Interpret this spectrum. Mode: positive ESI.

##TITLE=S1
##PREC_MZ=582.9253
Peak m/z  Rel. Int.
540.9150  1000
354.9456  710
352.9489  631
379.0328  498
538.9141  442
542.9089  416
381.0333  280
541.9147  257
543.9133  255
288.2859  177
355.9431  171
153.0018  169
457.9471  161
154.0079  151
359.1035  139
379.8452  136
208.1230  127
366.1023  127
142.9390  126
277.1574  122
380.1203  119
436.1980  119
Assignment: Mass differences fit C2H2O to 540.9150, C8H13NO5 to 379.8452. Eluted at 5.7 min.

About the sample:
Organism listed for the study: Homo sapiens
Mass spectrometer: maXis
Food sample: FF6
Material: fermented food
Project: CF Sputum vs. Food
Keywords: sputum
